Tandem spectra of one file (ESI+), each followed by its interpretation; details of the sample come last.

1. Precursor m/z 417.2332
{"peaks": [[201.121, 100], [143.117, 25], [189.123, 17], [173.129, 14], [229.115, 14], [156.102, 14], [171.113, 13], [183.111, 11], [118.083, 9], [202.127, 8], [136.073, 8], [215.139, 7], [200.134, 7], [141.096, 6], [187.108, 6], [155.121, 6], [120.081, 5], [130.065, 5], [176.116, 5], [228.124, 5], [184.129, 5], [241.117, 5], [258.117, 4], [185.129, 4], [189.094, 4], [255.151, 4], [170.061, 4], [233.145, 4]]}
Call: Fragments with one fitting formula: 143.117 C7H15N2O+, 130.065 C9H8N+, 120.081 C8H10N+. Formula: undetermined. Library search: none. Eluted at 164 s.

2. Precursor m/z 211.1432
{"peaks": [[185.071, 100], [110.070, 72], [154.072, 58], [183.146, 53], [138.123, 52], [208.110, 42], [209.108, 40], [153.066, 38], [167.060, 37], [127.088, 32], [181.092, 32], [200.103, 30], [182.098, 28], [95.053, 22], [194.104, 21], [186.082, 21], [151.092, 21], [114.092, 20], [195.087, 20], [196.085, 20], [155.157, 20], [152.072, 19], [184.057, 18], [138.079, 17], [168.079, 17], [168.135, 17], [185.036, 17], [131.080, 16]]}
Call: Tentative composition C11H19N2O2+. Eluted at 174 s.

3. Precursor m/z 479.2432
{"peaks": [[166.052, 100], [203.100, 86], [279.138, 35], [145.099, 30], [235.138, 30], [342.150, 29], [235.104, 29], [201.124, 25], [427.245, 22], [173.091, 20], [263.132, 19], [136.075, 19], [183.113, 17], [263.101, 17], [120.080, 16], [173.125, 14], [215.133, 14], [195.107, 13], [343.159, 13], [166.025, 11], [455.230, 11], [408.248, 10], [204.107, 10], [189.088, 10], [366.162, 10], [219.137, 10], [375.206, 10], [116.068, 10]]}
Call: Fragments with one fitting formula: 120.080 C8H10N+. Formula: undetermined. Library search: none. Eluted at 161 s.

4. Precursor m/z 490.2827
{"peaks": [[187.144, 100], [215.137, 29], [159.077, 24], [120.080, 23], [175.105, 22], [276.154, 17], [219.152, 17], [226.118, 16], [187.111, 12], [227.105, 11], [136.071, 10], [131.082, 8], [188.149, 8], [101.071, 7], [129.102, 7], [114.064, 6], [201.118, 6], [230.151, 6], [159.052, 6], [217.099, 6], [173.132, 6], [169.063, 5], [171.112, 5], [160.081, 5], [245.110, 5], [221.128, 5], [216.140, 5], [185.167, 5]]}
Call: Fragments with one fitting formula: 129.102 C6H13N2O+, 120.080 C8H10N+, 101.071 C4H9N2O+. Formula: undetermined. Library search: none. Eluted at 153 s.

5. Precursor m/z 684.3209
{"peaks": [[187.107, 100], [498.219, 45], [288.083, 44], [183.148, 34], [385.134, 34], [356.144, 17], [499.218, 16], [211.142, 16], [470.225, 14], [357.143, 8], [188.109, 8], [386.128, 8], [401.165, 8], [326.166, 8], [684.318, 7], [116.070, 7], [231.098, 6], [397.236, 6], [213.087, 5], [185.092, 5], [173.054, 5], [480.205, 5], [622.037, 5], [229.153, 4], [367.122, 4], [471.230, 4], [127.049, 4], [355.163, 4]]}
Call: Fragments with one fitting formula: 173.054 C6H9N2O4+, 116.070 C5H10NO2+. Formula: undetermined. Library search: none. Eluted at 167 s.

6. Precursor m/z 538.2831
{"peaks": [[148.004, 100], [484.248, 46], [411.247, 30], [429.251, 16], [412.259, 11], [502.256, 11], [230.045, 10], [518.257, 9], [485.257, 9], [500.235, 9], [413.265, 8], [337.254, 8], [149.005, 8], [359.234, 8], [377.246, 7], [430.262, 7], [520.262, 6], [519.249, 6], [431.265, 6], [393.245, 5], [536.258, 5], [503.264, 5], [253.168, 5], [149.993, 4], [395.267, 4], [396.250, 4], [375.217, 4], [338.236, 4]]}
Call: Losses from the precursor: 3 H2O to 484.248. The ion is C26H45NNaO7S+. A better scan would help confirm this. Confidence 0.95. Eluted at 238 s.

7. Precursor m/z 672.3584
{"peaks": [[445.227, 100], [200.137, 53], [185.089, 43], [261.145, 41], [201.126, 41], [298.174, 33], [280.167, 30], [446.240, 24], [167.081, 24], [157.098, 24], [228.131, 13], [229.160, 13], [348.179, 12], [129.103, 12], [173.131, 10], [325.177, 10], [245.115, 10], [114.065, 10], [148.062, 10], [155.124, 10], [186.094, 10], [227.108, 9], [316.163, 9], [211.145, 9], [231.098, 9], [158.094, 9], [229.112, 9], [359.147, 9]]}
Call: Fragments with one fitting formula: 173.131 C13H17+, 129.103 C6H13N2O+. Formula: undetermined. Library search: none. Eluted at 187 s.

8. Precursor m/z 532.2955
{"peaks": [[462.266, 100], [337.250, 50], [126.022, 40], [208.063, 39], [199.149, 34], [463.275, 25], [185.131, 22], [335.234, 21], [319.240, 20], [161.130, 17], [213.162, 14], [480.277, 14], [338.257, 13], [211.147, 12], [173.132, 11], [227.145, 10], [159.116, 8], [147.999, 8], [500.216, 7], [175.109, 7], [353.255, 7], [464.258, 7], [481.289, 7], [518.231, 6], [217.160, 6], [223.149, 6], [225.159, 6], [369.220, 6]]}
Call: Likely formula C26H45NO8S ([M+H]+, ion C26H46NO8S+). Eluted at 232 s.

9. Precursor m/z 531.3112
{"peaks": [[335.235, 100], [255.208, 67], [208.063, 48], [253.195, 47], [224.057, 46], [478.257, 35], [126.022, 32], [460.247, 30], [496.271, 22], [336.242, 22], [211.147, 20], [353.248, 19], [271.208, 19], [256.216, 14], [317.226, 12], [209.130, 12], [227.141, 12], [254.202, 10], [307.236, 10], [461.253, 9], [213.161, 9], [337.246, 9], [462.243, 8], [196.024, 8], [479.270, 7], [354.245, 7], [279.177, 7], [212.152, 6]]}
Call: Losses from the precursor: H2O + NH3 to 496.271. Likely formula C26H43NO7S ([M+NH4]+, ion C26H47N2O7S+). A better scan would help confirm this. Confidence 0.82. Eluted at 244 s.
Structure candidates for C26H43NO7S [M+NH4]+, most likely first: 7-oxo-taurodeoxycholate, CC(CCC(=O)NCCS(=O)(=O)O)C1CCC2C3C(=O)CC4CC(O)CCC4(C)C3CC(O)C12C, p=39%; not listed, p=61%

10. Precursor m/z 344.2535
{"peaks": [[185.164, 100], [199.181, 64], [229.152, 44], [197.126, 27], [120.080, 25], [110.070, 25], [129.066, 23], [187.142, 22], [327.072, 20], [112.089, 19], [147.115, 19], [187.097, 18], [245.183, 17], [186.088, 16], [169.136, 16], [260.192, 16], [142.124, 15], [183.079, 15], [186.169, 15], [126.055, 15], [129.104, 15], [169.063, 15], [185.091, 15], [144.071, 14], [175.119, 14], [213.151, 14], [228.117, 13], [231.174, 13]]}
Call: Tentative composition C17H34N3O4+. A better scan would help confirm this. Eluted at 182 s.

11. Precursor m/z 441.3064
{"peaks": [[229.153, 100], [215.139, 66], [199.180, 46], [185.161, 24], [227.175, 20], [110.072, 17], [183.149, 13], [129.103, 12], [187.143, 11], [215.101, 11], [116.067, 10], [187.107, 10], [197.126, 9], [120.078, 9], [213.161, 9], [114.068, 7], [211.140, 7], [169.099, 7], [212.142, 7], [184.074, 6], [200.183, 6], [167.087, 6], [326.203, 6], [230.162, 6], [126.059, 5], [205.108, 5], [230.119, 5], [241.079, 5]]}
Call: Likely formula C22H40N4O5 ([M+H]+, ion C22H41N4O5+). Confidence 0.77. Eluted at 195 s.

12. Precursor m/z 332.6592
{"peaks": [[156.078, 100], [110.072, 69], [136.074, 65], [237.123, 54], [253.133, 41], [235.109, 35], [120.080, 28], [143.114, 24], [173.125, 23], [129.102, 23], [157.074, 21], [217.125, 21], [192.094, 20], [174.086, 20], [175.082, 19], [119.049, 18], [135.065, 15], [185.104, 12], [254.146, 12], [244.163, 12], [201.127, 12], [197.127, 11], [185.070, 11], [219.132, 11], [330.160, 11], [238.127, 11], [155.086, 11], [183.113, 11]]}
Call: Fragments with one fitting formula: 129.102 C6H13N2O+, 120.080 C8H10N+. Formula: undetermined. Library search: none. Eluted at 183 s.

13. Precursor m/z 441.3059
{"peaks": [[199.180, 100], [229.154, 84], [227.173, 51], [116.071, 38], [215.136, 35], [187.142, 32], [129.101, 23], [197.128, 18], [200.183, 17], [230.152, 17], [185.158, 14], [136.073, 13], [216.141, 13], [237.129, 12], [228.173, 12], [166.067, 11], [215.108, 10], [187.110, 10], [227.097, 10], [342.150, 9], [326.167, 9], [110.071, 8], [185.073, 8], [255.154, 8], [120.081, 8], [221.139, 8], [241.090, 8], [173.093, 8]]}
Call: Tentative composition C22H41N4O5+. Confidence 0.52. Eluted at 192 s.

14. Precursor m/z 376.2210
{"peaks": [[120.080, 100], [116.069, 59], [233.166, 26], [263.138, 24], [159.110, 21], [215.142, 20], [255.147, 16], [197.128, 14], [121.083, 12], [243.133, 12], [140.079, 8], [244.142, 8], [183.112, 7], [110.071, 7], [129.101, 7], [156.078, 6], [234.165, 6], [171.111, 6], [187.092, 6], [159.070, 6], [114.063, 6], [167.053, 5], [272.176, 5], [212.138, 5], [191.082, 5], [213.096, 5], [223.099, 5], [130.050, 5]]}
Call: Fragment formulas: 263.138 C14H19N2O3+, 255.147 C16H19N2O+, 215.142 C15H19O+, 197.128 C10H17N2O2+, 120.080 C8H10N+, 116.069 C5H10NO2+. Tentative composition C20H30N3O4+. Confidence 0.52. Eluted at 180 s.
Structure candidates for C20H29N3O4 [M+H]+, most likely first: Leu-Phe-Pro, CC(C)CC(N)C(=O)NC(Cc1ccccc1)C(=O)N1CCCC1C(=O)O, p=32%; Ile-Phe-Pro, CCC(C)C(N)C(=O)NC(Cc1ccccc1)C(=O)N1CCCC1C(=O)O, p=9%; Phe-Ile-Pro, CCC(C)C(NC(=O)C(N)Cc1ccccc1)C(=O)N1CCCC1C(=O)O, p=5%; Phe-Leu-Pro, CC(C)CC(NC(=O)C(N)Cc1ccccc1)C(=O)N1CCCC1C(=O)O, p=3%; not listed, p=51%

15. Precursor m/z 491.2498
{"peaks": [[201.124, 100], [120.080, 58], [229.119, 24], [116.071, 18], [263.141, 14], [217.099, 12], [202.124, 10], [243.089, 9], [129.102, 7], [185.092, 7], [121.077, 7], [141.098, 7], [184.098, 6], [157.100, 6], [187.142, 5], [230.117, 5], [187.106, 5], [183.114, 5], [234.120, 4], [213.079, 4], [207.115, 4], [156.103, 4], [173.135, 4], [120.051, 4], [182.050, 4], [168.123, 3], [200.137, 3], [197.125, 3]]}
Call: Tentative composition C24H35N4O7+. Confidence 0.59. Eluted at 209 s.

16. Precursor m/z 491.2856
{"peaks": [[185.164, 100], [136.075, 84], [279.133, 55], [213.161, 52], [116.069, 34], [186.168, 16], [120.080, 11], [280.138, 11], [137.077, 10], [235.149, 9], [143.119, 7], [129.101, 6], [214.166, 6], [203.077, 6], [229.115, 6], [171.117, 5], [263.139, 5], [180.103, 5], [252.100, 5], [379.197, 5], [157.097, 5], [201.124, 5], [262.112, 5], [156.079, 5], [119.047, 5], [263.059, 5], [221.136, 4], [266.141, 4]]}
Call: Likely formula C25H38N4O6 ([M+H]+, ion C25H39N4O6+). A better scan would help confirm this. Confidence 0.88. Eluted at 176 s.

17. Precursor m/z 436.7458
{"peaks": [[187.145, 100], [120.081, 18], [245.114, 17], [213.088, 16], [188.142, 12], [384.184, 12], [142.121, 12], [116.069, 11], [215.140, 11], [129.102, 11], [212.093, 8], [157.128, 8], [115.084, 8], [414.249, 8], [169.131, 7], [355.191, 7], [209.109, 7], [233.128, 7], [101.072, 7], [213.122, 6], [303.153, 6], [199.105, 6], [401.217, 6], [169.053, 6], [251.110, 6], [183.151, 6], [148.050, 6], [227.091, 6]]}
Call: Fragments with one fitting formula: 129.102 C6H13N2O+, 116.069 C5H10NO2+. Formula: undetermined. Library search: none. Eluted at 180 s.

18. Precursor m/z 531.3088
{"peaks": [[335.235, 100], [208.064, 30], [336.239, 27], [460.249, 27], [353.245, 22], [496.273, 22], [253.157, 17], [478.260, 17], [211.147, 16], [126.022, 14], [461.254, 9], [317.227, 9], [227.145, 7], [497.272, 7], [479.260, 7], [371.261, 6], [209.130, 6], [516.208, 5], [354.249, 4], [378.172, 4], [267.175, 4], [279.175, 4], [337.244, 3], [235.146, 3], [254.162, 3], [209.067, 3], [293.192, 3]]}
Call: Losses from the precursor: H2O + NH3 to 496.273. Likely formula C26H43NO7S ([M+NH4]+, ion C26H47N2O7S+). Class: Steroids and steroid derivatives. Confidence 0.93. Eluted at 242 s.
Structure candidates for C26H43NO7S [M+NH4]+, most likely first: 7-oxo-taurodeoxycholate, CC(CCC(=O)NCCS(=O)(=O)O)C1CCC2C3C(=O)CC4CC(O)CCC4(C)C3CC(O)C12C, p=30%; not listed, p=70%

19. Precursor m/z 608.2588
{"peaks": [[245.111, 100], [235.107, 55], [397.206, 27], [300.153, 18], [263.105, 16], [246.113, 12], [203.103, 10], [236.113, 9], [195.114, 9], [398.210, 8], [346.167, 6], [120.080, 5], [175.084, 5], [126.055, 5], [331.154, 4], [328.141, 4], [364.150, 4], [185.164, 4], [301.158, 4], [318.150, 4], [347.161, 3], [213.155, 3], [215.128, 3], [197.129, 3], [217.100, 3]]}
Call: Fragments with one fitting formula: 126.055 C6H8NO2+, 120.080 C8H10N+. Formula: undetermined. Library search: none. Eluted at 155 s.

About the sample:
Source given for the study: animalia
Mass spectrometer: maXis
Preparation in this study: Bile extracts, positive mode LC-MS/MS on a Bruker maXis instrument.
Material: bile
Method: positive mode LC-MS/MS, maXis
Study: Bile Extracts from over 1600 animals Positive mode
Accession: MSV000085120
